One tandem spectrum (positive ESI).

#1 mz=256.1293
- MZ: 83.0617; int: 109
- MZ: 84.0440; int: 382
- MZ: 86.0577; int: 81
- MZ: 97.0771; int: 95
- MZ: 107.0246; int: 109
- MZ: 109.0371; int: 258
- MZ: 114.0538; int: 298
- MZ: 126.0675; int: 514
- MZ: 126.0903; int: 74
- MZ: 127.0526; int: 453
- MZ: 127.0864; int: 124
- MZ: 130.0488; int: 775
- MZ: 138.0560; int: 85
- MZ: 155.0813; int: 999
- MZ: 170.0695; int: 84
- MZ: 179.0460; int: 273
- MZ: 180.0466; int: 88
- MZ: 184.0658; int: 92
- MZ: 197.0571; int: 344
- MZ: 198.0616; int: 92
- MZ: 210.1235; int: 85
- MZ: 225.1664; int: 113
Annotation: Ion formula probably C11H18N3O4+. Another ion of the same compound would help confirm this. RT 0.5 min.
Fragment ions: 210.1235 C10H16N3O2+ loss of CH2O2 | 179.0460 C8H7N2O3+ loss of C3H11NO | 155.0813 C7H11N2O2+ | 127.0864 C6H11N2O+ | 126.0903 C7H12NO+ | 107.0246 C5H3N2O+ | 84.0440 C4H6NO+

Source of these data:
Source: Solanum tuberosum
Mass spectrometer: maXis Impact
Treatment: Steamed
Flesh color: White
Material: potato tuber
Strain: Russet Burbank
Method: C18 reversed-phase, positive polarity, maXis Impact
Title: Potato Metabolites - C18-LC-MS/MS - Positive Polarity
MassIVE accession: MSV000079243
